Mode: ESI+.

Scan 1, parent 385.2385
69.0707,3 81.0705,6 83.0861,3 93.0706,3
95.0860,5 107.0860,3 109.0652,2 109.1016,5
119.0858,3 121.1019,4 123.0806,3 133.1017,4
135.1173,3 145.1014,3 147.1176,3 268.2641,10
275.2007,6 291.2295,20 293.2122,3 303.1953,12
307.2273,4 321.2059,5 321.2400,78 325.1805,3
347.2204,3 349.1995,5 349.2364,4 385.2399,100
Best ion formula, uncertain: C19H38NaO4S+. This scan alone may not settle the call. Observed at 621 s.

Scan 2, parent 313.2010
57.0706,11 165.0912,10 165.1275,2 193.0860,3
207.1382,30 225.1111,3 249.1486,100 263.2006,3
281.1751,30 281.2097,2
Likely formula C17H28O5 ([M+H]+, ion C17H29O5+). Confidence 0.87. Observed at 623 s.
Peak assignments: 57.0706 = C4H9+; 165.0912 = C10H13O2+; 207.1382 = C13H19O2+; 249.1486 = C15H21O3+ (loss of C2H8O2); 281.1751 = C16H25O4+ (loss of CH4O)

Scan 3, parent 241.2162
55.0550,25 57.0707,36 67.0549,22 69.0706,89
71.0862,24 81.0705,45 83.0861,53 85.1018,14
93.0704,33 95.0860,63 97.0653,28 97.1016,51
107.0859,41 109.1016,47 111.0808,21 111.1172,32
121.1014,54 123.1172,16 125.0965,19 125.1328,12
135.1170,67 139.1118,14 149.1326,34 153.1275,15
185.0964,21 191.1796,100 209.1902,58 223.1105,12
Likely formula C15H28O2 ([M+H]+, ion C15H29O2+). Class: Fatty Acyls. Confidence 0.77. Observed at 623 s.
Peak assignments: 55.0550 = C4H7+; 57.0707 = C4H9+; 67.0549 = C5H7+; 69.0706 = C5H9+; 71.0862 = C5H11+; 81.0705 = C6H9+; 83.0861 = C6H11+; 85.1018 = C6H13+; 93.0704 = C7H9+; 95.0860 = C7H11+; 97.0653 = C6H9O+; 97.1016 = C7H13+; 107.0859 = C8H11+; 109.1016 = C8H13+; 111.0808 = C7H11O+; 111.1172 = C8H15+; 121.1014 = C9H13+; 123.1172 = C9H15+; 125.0965 = C8H13O+; 125.1328 = C9H17+; 139.1118 = C9H15O+; 153.1275 = C10H17O+ (loss of C5H12O); 191.1796 = C14H23+ (loss of CH6O2); 209.1902 = C14H25O+ (loss of CH4O)

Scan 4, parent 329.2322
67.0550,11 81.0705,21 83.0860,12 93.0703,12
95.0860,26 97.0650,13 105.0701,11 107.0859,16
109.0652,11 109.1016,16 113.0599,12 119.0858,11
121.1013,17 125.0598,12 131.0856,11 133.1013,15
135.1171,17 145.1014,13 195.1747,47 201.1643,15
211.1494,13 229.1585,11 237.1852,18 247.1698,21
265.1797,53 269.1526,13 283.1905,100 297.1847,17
Likely formula C18H32O5 ([M+H]+, ion C18H33O5+). Confidence 0.87. Observed at 625 s.
Peak assignments: 67.0550 = C5H7+; 81.0705 = C6H9+; 83.0860 = C6H11+; 93.0703 = C7H9+; 95.0860 = C7H11+; 97.0650 = C6H9O+; 105.0701 = C8H9+; 107.0859 = C8H11+; 109.0652 = C7H9O+; 109.1016 = C8H13+; 113.0599 = C6H9O2+; 119.0858 = C9H11+; 121.1013 = C9H13+; 125.0598 = C7H9O2+; 131.0856 = C10H11+; 133.1013 = C10H13+; 135.1171 = C10H15+; 145.1014 = C11H13+; 195.1747 = C13H23O+; 201.1643 = C15H21+; 211.1494 = C16H19+; 229.1585 = C16H21O+; 237.1852 = C15H25O2+ (loss of C3H8O3); 247.1698 = C16H23O2+ (loss of C2H10O3); 265.1797 = C16H25O3+ (loss of C2H8O2); 283.1905 = C16H27O4+ (loss of C2H6O)

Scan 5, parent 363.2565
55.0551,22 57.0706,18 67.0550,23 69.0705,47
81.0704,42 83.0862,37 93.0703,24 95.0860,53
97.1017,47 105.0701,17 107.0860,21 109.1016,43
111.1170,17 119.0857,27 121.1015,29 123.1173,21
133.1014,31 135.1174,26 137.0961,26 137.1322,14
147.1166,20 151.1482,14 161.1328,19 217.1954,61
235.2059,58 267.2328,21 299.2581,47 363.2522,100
Formula candidates: C19H39O4S+ (86% of fragment height). Low-mass fragments fit 161.1328 C12H17+, 151.1482 C11H19+, 137.0961 C9H13O+, 135.1174 C10H15+, 133.1014 C10H13+, 123.1173 C9H15+, 121.1015 C9H13+, 119.0857 C9H11+, 111.1170 C8H15+, 109.1016 C8H13+, 107.0860 C8H11+, 105.0701 C8H9+, 97.1017 C7H13+, 95.0860 C7H11+, 93.0703 C7H9+, 83.0862 C6H11+, 81.0704 C6H9+, 69.0705 C5H9+. Observed at 627 s.

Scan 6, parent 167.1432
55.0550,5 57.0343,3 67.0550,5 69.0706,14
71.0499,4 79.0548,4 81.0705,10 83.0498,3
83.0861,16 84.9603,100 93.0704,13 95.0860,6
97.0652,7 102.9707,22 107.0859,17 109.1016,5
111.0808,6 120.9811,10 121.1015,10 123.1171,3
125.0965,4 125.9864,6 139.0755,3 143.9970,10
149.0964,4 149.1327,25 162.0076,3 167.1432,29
The ion is C11H19O+. Observed at 628 s.

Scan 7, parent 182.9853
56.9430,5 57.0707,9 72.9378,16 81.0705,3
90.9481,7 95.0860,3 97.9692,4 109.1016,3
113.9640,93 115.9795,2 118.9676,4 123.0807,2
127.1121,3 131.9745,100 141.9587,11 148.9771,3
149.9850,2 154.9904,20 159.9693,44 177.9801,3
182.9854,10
Reads as inorganic or metal-containing ion. Confidence 0.80. Observed at 630 s.

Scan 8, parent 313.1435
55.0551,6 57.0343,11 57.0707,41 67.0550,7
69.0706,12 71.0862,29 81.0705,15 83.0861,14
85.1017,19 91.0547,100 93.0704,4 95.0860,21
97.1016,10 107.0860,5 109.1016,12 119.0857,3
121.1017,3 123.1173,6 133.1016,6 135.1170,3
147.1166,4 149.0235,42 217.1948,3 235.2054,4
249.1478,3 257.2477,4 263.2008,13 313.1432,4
Likely Benzyl butyl phthalate, CCCCOC(=O)c1ccccc1C(=O)OCc1ccccc1 or a close isomer (C19H20O4, [M+H]+). Confidence 0.82. Observed at 633 s.
Ranked candidates for C19H20O4 [M+H]+: Benzyl butyl phthalate, CCCCOC(=O)c1ccccc1C(=O)OCc1ccccc1, p=0.35; other, p=0.65
Peak assignments: 55.0551 = C4H7+; 57.0343 = C3H5O+; 57.0707 = C4H9+; 67.0550 = C5H7+; 69.0706 = C5H9+; 71.0862 = C5H11+; 81.0705 = C6H9+; 83.0861 = C6H11+; 85.1017 = C6H13+; 91.0547 = C7H7+; 95.0860 = C7H11+; 97.1016 = C7H13+; 107.0860 = C8H11+; 109.1016 = C8H13+; 123.1173 = C9H15+; 133.1016 = C10H13+; 149.0235 = C8H5O3+; 313.1432 = C19H21O4+ (precursor)

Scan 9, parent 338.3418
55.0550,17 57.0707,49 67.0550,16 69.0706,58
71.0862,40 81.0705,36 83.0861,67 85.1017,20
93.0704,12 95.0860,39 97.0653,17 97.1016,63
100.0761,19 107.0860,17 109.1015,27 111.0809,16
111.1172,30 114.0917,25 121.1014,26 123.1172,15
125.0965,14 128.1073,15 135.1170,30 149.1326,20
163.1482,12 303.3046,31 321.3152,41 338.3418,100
Likely formula C22H43NO ([M+H]+, ion C22H44NO+). Confidence 0.95. Observed at 634 s.
Peak assignments: 55.0550 = C4H7+; 57.0707 = C4H9+; 67.0550 = C5H7+; 69.0706 = C5H9+; 71.0862 = C5H11+; 81.0705 = C6H9+; 83.0861 = C6H11+; 85.1017 = C6H13+; 93.0704 = C7H9+; 95.0860 = C7H11+; 97.0653 = C6H9O+; 97.1016 = C7H13+; 100.0761 = C5H10NO+; 107.0860 = C8H11+; 109.1015 = C8H13+; 111.0809 = C7H11O+; 111.1172 = C8H15+; 114.0917 = C6H12NO+; 121.1014 = C9H13+; 123.1172 = C9H15+; 125.0965 = C8H13O+; 128.1073 = C7H14NO+; 135.1170 = C10H15+; 149.1326 = C11H17+; 163.1482 = C12H19+; 321.3152 = C22H41O+ (loss of NH3); 338.3418 = C22H44NO+ (precursor)

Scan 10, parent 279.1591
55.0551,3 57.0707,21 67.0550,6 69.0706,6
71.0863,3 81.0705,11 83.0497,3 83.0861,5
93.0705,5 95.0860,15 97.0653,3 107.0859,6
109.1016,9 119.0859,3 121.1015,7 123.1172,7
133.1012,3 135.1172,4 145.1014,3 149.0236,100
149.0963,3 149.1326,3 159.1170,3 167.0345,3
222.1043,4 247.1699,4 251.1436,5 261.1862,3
Likely formula C16H22O4 ([M+H]+, ion C16H23O4+). Confidence 0.97. Observed at 637 s.
Ranked candidates for C16H22O4 [M+H]+: Dibutyl phthalate, CCCCOC(=O)c1ccccc1C(=O)OCCCC, p=0.30; Diisobutyl phthalate, CC(C)COC(=O)c1ccccc1C(=O)OCC(C)C, p=0.06; other, p=0.64
Peak assignments: 57.0707 = C4H9+; 67.0550 = C5H7+; 69.0706 = C5H9+; 81.0705 = C6H9+; 83.0861 = C6H11+; 93.0705 = C7H9+; 95.0860 = C7H11+; 107.0859 = C8H11+; 109.1016 = C8H13+; 121.1015 = C9H13+; 123.1172 = C9H15+; 135.1172 = C10H15+; 149.0236 = C8H5O3+

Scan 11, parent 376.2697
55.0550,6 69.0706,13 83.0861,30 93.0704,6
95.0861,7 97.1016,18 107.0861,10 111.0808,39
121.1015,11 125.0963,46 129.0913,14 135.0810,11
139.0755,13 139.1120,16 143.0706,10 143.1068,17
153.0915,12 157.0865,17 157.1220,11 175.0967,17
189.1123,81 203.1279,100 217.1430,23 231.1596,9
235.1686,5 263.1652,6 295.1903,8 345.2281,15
Likely formula C19H34O6 ([M+NH4]+, ion C19H38NO6+). Confidence 0.88. Observed at 638 s.
Peak assignments: 55.0550 = C4H7+; 69.0706 = C5H9+; 83.0861 = C6H11+; 93.0704 = C7H9+; 95.0861 = C7H11+; 97.1016 = C7H13+; 107.0861 = C8H11+; 111.0808 = C7H11O+; 121.1015 = C9H13+; 125.0963 = C8H13O+; 129.0913 = C7H13O2+; 135.0810 = C9H11O+; 139.0755 = C8H11O2+; 139.1120 = C9H15O+; 143.0706 = C7H11O3+; 143.1068 = C8H15O2+; 153.0915 = C9H13O2+; 157.0865 = C8H13O3+; 157.1220 = C9H17O2+; 175.0967 = C8H15O4+; 189.1123 = C9H17O4+; 203.1279 = C10H19O4+; 231.1596 = C12H23O4+; 263.1652 = C16H23O3+; 345.2281 = C18H33O6+ (loss of CH5N)

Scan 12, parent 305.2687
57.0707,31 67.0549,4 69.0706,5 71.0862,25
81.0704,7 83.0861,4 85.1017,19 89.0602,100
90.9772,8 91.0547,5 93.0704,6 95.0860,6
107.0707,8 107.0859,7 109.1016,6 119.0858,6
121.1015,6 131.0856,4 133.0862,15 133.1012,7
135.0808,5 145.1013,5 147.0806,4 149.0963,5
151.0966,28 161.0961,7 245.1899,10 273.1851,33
[M+H]+ of C17H36O4; a weak lead is 2-[2-(2-undecoxyethoxy)ethoxy]ethanol, CCCCCCCCCCCOCCOCCOCCO or something close to it. Confidence 0.51. Observed at 642 s.
Ranked candidates for C17H36O4 [M+H]+: 2-[2-(2-undecoxyethoxy)ethoxy]ethanol, CCCCCCCCCCCOCCOCCOCCO, p=0.42; other, p=0.58
Peak assignments: 57.0707 = C4H9+; 67.0549 = C5H7+; 69.0706 = C5H9+; 71.0862 = C5H11+; 81.0704 = C6H9+; 83.0861 = C6H11+; 85.1017 = C6H13+; 91.0547 = C7H7+; 93.0704 = C7H9+; 95.0860 = C7H11+; 107.0707 = C4H11O3+; 107.0859 = C8H11+; 109.1016 = C8H13+; 119.0858 = C9H11+; 121.1015 = C9H13+; 133.1012 = C10H13+; 151.0966 = C6H15O4+

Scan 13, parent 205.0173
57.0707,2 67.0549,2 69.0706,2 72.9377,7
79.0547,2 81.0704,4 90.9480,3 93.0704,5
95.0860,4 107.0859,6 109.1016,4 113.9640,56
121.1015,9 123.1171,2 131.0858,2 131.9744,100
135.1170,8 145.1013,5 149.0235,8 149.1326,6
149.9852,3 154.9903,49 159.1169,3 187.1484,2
Reads as inorganic or metal-containing ion. Confidence 0.80. Observed at 643 s.

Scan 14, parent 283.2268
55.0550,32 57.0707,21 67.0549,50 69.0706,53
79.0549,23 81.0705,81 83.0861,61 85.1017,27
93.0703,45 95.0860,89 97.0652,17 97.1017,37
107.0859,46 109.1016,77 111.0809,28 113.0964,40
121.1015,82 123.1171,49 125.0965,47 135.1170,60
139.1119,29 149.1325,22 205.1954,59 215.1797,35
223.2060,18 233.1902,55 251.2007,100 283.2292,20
Tentatively the lipid FA 16:2;O methyl ester (C17H30O3, [M+H]+). Confidence 0.80. Observed at 650 s.
Peak assignments: 55.0550 = C4H7+; 57.0707 = C4H9+; 67.0549 = C5H7+; 69.0706 = C5H9+; 79.0549 = C6H7+; 81.0705 = C6H9+; 83.0861 = C6H11+; 85.1017 = C6H13+; 93.0703 = C7H9+; 95.0860 = C7H11+; 97.0652 = C6H9O+; 97.1017 = C7H13+; 107.0859 = C8H11+; 109.1016 = C8H13+; 111.0809 = C7H11O+; 113.0964 = C7H13O+; 121.1015 = C9H13+; 123.1171 = C9H15+; 125.0965 = C8H13O+; 135.1170 = C10H15+; 139.1119 = C9H15O+; 149.1325 = C11H17+; 205.1954 = C15H25+ (loss of C2H6O3); 215.1797 = C16H23+ (loss of CH8O3); 223.2060 = C15H27O+ (loss of C2H4O2); 233.1902 = C16H25O+ (loss of CH6O2); 251.2007 = C16H27O2+ (loss of CH4O); 283.2292 = C17H31O3+ (precursor)

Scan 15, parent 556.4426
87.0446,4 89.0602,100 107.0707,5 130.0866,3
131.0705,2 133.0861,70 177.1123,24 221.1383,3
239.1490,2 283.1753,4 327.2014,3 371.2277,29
Likely Octaethylene glycol monododecyl ether, CCCCCCCCCCCCOCCOCCOCCOCCOCCOCCOCCOCCO or a close isomer (C28H58O9, [M+NH4]+). Confidence 0.74. Observed at 651 s.
Ranked candidates for C28H58O9 [M+NH4]+: Octaethylene glycol monododecyl ether, CCCCCCCCCCCCOCCOCCOCCOCCOCCOCCOCCOCCO, p=0.74; other, p=0.26
Peak assignments: 89.0602 = C4H9O2+; 107.0707 = C4H11O3+; 133.0861 = C6H13O3+; 177.1123 = C8H17O4+; 371.2277 = C16H35O9+

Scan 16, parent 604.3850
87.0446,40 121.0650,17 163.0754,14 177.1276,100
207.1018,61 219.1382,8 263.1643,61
[M+NH4]+ of C34H50O8, probably Cc1cc(CCC(=O)OCCOCCOCCOC(=O)CCc2cc(C)c(O)c(C(C)(C)C)c2)cc(C(C)(C)C)c1O. Class: Benzene and substituted derivatives. Confidence 0.85. Observed at 651 s.
Ranked candidates for C34H50O8 [M+NH4]+: Cc1cc(CCC(=O)OCCOCCOCCOC(=O)CCc2cc(C)c(O)c(C(C)(C)C)c2)cc(C(C)(C)C)c1O, p=0.85; other, p=0.15
Peak assignments: 87.0446 = C4H7O2+; 121.0650 = C8H9O+; 163.0754 = C10H11O2+; 177.1276 = C12H17O+ (piece *Cc1cc(C)c(O)c(C(C)(C)C)c1); 207.1018 = C12H15O3+; 219.1382 = C14H19O2+ (piece *C(=O)CCc1cc(C)c(O)c(C(C)(C)C)c1); 263.1643 = C16H23O3+ (piece *CCOC(=O)CCc1cc(C)c(O)c(C(C)(C)C)c1)

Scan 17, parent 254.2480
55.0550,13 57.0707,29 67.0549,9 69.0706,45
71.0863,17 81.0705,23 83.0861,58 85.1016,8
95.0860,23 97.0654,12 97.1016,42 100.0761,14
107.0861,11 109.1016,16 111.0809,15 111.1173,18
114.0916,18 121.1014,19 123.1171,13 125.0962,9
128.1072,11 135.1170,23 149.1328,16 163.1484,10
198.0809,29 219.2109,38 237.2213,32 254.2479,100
Likely formula C16H31NO ([M+H]+, ion C16H32NO+). Confidence 0.75. Observed at 658 s.
Peak assignments: 55.0550 = C4H7+; 57.0707 = C4H9+; 67.0549 = C5H7+; 69.0706 = C5H9+; 71.0863 = C5H11+; 81.0705 = C6H9+; 83.0861 = C6H11+; 85.1016 = C6H13+; 95.0860 = C7H11+; 97.0654 = C6H9O+; 97.1016 = C7H13+; 100.0761 = C5H10NO+; 107.0861 = C8H11+; 109.1016 = C8H13+; 111.0809 = C7H11O+; 111.1173 = C8H15+; 114.0916 = C6H12NO+; 121.1014 = C9H13+; 123.1171 = C9H15+; 125.0962 = C8H13O+; 128.1072 = C7H14NO+; 135.1170 = C10H15+; 219.2109 = C16H27+ (loss of H2O + NH3); 237.2213 = C16H29O+ (loss of NH3); 254.2479 = C16H32NO+ (precursor)

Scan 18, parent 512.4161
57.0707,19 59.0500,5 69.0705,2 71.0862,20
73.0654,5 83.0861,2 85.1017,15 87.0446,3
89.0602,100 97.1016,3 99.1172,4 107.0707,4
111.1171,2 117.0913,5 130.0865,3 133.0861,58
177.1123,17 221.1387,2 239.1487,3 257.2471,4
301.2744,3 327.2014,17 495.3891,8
[M+NH4]+ of C26H54O8; a weak lead is Dodecylheptaglycol, CCCCCCCCCCCCOCCOCCOCCOCCOCCOCCOCCO or something close to it. Confidence 0.53. Observed at 659 s.
Ranked candidates for C26H54O8 [M+NH4]+: Dodecylheptaglycol, CCCCCCCCCCCCOCCOCCOCCOCCOCCOCCOCCO, p=0.53; other, p=0.47
Peak assignments: 57.0707 = C4H9+; 59.0500 = C3H7O+; 71.0862 = C5H11+; 73.0654 = C4H9O+; 85.1017 = C6H13+; 89.0602 = C4H9O2+; 107.0707 = C4H11O3+; 117.0913 = C6H13O2+; 133.0861 = C6H13O3+; 177.1123 = C8H17O4+; 327.2014 = C14H31O8+

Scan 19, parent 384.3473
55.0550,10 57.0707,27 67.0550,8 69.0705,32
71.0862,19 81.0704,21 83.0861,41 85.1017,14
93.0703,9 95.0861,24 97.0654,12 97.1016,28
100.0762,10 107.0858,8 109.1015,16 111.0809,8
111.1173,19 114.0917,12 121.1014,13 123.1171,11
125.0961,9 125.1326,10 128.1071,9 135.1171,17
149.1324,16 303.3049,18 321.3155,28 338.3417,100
Likely formula C23H45NO3 ([M+H]+, ion C23H46NO3+). Confidence 0.98. Observed at 660 s.
Peak assignments: 55.0550 = C4H7+; 57.0707 = C4H9+; 67.0550 = C5H7+; 69.0705 = C5H9+; 71.0862 = C5H11+; 81.0704 = C6H9+; 83.0861 = C6H11+; 85.1017 = C6H13+; 93.0703 = C7H9+; 95.0861 = C7H11+; 97.0654 = C6H9O+; 97.1016 = C7H13+; 100.0762 = C5H10NO+; 107.0858 = C8H11+; 109.1015 = C8H13+; 111.0809 = C7H11O+; 111.1173 = C8H15+; 114.0917 = C6H12NO+; 121.1014 = C9H13+; 123.1171 = C9H15+; 125.0961 = C8H13O+; 125.1326 = C9H17+; 128.1071 = C7H14NO+; 135.1171 = C10H15+; 149.1324 = C11H17+; 303.3049 = C22H39+ (loss of CH7NO3); 321.3155 = C22H41O+ (loss of CH5NO2)

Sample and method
Source given for the study: dissolved organic matter
Acquired on: Q Exactive Plus
Preparation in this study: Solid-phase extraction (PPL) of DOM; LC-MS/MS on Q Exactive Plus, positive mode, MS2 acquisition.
Material: dissolved organic matter, PPL extract
Title: NIOZ data for DOM interlaboratory study
Tags: NIOZ DOM interlaboratory study data
